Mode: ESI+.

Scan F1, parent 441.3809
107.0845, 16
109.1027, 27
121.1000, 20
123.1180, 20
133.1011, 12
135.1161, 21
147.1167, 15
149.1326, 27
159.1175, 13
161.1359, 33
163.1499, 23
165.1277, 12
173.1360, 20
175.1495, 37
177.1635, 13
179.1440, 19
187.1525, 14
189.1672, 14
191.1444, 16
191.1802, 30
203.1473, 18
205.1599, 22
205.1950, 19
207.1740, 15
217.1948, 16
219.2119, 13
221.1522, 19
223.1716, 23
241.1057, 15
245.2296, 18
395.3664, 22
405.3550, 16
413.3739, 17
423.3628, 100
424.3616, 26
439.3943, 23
Fragments with one fitting formula: 123.1180 C9H15+, 109.1027 C8H13+. Observed at 11.3 min.

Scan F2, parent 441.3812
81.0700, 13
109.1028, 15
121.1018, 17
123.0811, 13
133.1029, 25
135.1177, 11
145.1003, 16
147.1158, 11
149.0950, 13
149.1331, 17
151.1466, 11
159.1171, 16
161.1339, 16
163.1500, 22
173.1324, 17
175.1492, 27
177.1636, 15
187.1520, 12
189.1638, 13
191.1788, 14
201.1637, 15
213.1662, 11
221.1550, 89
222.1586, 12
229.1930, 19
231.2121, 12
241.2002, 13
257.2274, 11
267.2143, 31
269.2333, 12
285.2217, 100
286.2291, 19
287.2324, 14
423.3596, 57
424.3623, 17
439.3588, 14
Fragments with one fitting formula: 149.1331 C11H17+, 135.1177 C10H15+, 121.1018 C9H13+, 109.1028 C8H13+. Observed at 11.4 min.

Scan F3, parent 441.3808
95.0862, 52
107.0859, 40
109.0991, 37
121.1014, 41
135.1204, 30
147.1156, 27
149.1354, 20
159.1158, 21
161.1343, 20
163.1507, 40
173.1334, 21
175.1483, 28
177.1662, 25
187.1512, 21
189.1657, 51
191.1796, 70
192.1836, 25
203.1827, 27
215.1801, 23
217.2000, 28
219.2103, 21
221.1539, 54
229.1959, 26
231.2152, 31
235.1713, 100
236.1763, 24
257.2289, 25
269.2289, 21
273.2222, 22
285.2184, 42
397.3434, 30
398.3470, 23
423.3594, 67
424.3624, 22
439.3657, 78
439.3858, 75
Fragments with one fitting formula: 121.1014 C9H13+, 107.0859 C8H11+, 95.0862 C7H11+. Observed at 11.5 min.

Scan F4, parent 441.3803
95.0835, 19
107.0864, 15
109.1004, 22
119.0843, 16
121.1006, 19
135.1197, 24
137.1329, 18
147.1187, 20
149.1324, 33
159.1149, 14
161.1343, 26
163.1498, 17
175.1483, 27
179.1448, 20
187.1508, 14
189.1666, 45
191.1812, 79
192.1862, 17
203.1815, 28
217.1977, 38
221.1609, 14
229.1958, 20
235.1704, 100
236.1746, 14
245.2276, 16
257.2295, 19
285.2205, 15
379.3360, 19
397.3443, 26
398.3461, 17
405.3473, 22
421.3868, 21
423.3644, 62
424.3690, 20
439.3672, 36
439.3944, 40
Fragments with one fitting formula: 137.1329 C10H17+, 107.0864 C8H11+. Observed at 11.5 min.

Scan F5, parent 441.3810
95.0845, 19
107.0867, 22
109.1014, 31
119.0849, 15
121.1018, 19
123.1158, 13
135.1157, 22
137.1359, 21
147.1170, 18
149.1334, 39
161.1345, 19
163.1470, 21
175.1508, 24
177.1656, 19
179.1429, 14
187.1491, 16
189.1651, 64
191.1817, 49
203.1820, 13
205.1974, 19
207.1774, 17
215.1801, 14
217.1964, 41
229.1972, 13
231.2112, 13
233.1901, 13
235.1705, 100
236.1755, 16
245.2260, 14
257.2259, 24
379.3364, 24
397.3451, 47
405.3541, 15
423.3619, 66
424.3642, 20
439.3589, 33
Fragments with one fitting formula: 149.1334 C11H17+, 147.1170 C11H15+, 121.1018 C9H13+, 107.0867 C8H11+. Observed at 11.5 min.

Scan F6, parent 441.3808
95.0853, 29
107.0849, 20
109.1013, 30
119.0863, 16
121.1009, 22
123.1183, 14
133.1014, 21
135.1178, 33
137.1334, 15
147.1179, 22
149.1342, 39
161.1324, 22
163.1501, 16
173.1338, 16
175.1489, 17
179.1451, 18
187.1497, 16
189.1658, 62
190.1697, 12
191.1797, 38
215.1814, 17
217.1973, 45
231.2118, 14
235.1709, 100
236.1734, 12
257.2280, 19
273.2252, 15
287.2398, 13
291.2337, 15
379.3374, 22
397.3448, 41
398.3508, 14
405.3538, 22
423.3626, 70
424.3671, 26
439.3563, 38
Fragments with one fitting formula: 137.1334 C10H17+, 135.1178 C10H15+, 123.1183 C9H15+. Observed at 11.5 min.

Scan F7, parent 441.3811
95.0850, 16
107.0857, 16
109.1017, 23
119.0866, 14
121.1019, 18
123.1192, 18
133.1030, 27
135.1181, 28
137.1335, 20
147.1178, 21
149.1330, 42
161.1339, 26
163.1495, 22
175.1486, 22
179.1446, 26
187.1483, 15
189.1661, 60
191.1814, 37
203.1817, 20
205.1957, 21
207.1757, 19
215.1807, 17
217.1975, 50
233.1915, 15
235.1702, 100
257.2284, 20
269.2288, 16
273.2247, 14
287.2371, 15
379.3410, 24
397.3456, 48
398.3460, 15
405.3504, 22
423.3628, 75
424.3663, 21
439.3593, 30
Fragments with one fitting formula: 163.1495 C12H19+, 149.1330 C11H17+, 137.1335 C10H17+, 135.1181 C10H15+, 121.1019 C9H13+, 109.1017 C8H13+. Observed at 11.5 min.

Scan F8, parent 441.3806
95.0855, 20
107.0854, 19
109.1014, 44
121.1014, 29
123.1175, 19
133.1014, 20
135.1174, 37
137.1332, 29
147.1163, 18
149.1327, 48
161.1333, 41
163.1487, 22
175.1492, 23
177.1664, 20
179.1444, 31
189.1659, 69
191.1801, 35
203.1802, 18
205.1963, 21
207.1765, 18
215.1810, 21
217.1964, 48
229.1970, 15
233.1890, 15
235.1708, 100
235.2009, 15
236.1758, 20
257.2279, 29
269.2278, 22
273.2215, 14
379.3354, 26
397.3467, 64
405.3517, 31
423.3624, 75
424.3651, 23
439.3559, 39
Fragments with one fitting formula: 163.1487 C12H19+, 149.1327 C11H17+, 137.1332 C10H17+, 135.1174 C10H15+, 123.1175 C9H15+. Observed at 11.5 min.

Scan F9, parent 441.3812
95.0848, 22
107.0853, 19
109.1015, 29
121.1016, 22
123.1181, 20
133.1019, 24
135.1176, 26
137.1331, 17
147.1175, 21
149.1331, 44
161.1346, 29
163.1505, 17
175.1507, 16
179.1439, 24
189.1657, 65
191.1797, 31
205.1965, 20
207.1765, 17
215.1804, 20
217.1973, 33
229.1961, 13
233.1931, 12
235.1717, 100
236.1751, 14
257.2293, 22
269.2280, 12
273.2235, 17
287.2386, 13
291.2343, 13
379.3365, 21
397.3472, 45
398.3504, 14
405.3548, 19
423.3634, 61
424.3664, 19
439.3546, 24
Fragments with one fitting formula: 149.1331 C11H17+, 137.1331 C10H17+, 135.1176 C10H15+, 123.1181 C9H15+, 121.1016 C9H13+, 109.1015 C8H13+. Observed at 11.6 min.

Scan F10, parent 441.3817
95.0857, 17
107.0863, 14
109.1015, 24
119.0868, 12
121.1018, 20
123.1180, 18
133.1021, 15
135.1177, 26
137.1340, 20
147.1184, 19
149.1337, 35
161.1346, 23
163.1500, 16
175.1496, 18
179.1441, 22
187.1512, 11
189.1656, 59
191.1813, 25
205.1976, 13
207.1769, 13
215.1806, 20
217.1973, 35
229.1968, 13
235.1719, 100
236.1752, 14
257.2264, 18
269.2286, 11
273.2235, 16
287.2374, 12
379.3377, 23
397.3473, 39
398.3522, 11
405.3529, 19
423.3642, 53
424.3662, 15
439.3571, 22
Fragments with one fitting formula: 149.1337 C11H17+, 137.1340 C10H17+, 135.1177 C10H15+, 123.1180 C9H15+, 121.1018 C9H13+, 109.1015 C8H13+, 107.0863 C8H11+. Observed at 11.6 min.

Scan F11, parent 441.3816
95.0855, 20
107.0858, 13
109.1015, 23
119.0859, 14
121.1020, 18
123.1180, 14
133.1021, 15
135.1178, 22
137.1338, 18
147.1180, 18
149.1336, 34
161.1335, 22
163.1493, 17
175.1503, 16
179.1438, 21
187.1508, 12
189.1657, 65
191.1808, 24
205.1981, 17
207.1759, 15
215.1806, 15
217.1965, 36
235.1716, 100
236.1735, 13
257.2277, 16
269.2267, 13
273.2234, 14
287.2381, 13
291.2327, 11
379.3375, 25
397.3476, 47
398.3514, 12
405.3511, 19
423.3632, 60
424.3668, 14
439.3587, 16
Fragments with one fitting formula: 163.1493 C12H19+, 149.1336 C11H17+, 137.1338 C10H17+, 135.1178 C10H15+, 123.1180 C9H15+, 121.1020 C9H13+, 109.1015 C8H13+, 107.0858 C8H11+. Observed at 11.6 min.

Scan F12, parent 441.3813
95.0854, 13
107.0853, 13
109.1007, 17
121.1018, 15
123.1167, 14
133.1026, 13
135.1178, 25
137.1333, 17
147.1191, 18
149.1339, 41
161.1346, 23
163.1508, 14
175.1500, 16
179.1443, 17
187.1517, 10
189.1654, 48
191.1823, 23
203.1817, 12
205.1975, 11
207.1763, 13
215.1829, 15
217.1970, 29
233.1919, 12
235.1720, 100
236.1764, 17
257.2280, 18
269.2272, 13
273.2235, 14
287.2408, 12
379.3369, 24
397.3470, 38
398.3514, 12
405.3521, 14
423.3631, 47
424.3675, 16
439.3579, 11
Fragments with one fitting formula: 149.1339 C11H17+, 137.1333 C10H17+, 135.1178 C10H15+, 121.1018 C9H13+. Observed at 11.6 min.

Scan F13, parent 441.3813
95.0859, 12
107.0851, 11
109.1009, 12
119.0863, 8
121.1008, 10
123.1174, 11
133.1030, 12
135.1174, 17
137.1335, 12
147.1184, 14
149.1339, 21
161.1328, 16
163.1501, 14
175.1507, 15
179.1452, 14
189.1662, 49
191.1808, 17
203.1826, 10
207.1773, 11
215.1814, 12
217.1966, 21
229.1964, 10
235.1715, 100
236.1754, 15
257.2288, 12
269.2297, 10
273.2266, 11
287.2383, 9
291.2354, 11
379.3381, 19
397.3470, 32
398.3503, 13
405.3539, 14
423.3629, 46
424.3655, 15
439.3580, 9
Fragments with one fitting formula: 149.1339 C11H17+, 137.1335 C10H17+, 135.1174 C10H15+, 123.1174 C9H15+, 95.0859 C7H11+. Observed at 11.6 min.

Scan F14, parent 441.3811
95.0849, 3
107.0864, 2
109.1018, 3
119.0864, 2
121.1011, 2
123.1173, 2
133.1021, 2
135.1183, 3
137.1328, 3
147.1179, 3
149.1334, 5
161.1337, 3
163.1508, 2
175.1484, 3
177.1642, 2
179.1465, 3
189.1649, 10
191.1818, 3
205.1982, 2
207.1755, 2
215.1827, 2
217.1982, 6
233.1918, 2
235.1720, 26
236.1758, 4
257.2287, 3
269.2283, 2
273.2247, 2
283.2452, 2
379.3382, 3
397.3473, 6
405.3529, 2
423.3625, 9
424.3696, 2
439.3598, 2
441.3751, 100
Fragments with one fitting formula: 149.1334 C11H17+, 137.1328 C10H17+, 135.1183 C10H15+, 123.1173 C9H15+, 109.1018 C8H13+, 107.0864 C8H11+. Observed at 11.6 min.

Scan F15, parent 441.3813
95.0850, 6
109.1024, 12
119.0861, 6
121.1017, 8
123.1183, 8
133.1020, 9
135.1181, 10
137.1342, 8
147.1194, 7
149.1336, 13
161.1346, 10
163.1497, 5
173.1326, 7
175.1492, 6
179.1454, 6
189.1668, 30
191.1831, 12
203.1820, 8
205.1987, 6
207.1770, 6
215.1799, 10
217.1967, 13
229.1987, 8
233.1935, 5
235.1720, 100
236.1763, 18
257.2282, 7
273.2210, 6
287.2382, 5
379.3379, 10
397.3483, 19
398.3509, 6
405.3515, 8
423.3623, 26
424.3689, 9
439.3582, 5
Fragments with one fitting formula: 163.1497 C12H19+, 149.1336 C11H17+, 135.1181 C10H15+, 123.1183 C9H15+, 121.1017 C9H13+, 109.1024 C8H13+. Observed at 11.6 min.

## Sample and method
Organism: Euphorbia myrsinites
Instrument: Maxis II q-TOF
Preparation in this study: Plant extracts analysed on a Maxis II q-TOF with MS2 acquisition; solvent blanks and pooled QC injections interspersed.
Material: stem
Dataset: Various plant parts
